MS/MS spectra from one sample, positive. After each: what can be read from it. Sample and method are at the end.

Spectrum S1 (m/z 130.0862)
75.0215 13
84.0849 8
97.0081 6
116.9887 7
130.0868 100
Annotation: Ion formula C6H12NO2+; adduct and structure open. Observed at 1.9 min.

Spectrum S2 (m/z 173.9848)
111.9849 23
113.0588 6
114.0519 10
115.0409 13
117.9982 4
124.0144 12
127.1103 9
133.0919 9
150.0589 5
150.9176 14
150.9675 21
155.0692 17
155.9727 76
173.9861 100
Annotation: Ion formula probably C5H4NO4S+. This scan alone may not settle the call. Observed at 0.4 min.

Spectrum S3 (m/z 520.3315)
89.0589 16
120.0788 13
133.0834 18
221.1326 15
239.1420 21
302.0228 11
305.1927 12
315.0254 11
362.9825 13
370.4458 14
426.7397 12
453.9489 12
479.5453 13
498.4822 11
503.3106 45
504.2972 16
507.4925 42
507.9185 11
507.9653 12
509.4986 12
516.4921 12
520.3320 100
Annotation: Ion formula probably C22H50NO12+. This scan alone may not settle the call. Some main peaks are unassigned, so the spectrum may be mixed. Observed at 2.1 min.

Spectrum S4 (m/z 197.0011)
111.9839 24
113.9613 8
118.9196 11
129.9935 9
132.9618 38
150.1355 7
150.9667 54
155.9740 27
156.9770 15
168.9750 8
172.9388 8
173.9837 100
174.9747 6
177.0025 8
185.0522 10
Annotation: Likely inorganic or metal-containing ion. Confidence 0.80. Observed at 1.9 min.

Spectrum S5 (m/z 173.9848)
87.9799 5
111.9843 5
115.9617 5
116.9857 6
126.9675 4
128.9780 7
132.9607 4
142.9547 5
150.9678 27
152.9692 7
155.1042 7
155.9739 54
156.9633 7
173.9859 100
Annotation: Likely inorganic or metal-containing ion. Confidence 0.80. Observed at 0.3 min.

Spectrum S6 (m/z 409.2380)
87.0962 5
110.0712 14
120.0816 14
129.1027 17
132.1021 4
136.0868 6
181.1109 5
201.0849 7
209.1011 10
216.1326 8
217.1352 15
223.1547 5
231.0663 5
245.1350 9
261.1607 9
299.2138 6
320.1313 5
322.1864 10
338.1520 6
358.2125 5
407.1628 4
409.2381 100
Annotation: No confident match or formula. Observed at 2.1 min.

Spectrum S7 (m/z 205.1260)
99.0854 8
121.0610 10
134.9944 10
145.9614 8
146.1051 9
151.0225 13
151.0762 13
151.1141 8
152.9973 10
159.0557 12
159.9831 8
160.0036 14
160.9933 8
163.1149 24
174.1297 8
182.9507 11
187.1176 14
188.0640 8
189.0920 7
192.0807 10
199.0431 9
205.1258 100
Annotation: Neutral losses: C2H2O to 163.1149. Observed at 2.1 min.

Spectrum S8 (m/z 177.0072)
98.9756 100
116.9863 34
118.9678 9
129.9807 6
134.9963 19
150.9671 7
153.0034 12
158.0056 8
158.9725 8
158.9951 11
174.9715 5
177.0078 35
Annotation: Likely inorganic or metal-containing ion. Confidence 0.80. Observed at 1.2 min.

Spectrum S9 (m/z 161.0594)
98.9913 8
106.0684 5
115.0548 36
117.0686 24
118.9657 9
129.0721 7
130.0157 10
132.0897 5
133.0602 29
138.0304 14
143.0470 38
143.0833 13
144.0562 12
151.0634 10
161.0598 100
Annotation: Likely formula C10H8O2 ([M+H]+, ion C10H9O2+). Observed at 2.2 min.

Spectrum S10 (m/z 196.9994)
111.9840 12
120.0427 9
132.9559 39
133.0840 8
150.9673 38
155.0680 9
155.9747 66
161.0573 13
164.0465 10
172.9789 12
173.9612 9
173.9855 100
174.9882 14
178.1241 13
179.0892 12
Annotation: Likely inorganic or metal-containing ion. Confidence 0.80. Observed at 1.8 min.

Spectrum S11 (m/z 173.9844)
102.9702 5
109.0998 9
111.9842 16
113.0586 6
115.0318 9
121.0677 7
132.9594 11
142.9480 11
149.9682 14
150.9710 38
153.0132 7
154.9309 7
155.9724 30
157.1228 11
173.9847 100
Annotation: Ion formula probably C5H4NO4S+. This scan alone may not settle the call. Observed at 1.4 min.

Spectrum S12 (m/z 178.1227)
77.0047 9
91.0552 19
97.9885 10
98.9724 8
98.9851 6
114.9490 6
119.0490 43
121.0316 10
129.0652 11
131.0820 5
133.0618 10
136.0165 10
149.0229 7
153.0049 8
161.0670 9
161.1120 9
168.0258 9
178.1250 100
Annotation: Neutral losses: C3H9N to 119.0490. Observed at 2.2 min.

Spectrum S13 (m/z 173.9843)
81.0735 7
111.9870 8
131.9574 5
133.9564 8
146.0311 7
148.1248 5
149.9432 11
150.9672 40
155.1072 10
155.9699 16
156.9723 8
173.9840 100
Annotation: Ion formula probably C5H4NO4S+. This scan alone may not settle the call. Observed at 0.4 min.

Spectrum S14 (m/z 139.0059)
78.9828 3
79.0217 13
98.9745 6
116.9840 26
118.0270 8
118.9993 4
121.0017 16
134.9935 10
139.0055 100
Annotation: Ion formula probably C3H7O4S+. This scan alone may not settle the call. Observed at 1.4 min.

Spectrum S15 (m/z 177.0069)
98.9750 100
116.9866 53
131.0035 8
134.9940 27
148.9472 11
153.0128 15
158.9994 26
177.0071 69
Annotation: Likely inorganic or metal-containing ion. Confidence 0.80. Observed at 1.3 min.

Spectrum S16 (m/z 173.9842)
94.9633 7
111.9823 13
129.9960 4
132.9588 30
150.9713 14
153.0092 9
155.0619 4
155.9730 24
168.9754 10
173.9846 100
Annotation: Likely inorganic or metal-containing ion. Confidence 0.80. Observed at 1.3 min.

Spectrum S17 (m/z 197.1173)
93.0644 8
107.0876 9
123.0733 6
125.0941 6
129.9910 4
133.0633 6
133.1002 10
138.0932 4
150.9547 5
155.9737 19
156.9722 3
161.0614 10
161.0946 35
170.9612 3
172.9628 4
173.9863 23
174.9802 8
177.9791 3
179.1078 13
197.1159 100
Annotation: Likely formula C11H16O3 ([M+H]+, ion C11H17O3+). Observed at 2.2 min.

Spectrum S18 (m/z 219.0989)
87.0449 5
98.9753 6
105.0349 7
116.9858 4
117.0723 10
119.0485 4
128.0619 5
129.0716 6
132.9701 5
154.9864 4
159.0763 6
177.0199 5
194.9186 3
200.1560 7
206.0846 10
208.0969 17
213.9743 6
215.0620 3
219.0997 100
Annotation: Ion formula probably C11H16NaO3+. This scan alone may not settle the call. Observed at 2.2 min.

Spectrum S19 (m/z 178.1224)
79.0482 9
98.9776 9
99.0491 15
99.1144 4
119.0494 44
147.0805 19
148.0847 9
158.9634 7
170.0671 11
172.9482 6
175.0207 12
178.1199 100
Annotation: Neutral losses: CH5N to 147.0805, C3H9N to 119.0494. Observed at 2.2 min.

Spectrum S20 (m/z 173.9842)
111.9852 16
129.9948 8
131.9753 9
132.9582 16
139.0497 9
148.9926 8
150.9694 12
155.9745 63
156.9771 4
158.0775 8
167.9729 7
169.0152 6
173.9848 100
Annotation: Likely inorganic or metal-containing ion. Confidence 0.80. Observed at 0.3 min.

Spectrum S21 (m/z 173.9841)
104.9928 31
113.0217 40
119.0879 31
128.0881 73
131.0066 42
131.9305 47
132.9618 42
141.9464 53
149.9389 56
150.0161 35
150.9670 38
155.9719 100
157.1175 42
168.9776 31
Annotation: Ion formula probably C5H4NO4S+. This scan alone may not settle the call. Observed at 1.9 min.

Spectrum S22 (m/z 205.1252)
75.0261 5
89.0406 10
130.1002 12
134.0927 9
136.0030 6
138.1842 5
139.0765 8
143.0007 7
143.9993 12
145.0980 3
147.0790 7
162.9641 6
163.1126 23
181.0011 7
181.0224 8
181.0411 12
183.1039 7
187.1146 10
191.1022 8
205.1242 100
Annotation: Neutral losses: H2O to 187.1146. Observed at 2.2 min.

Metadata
MS platform: maXis
Study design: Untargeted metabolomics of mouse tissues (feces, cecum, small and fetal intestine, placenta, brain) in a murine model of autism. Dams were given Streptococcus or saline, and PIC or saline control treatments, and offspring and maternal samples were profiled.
This injection: run type: blank
Data set: CalTech murine model autism study
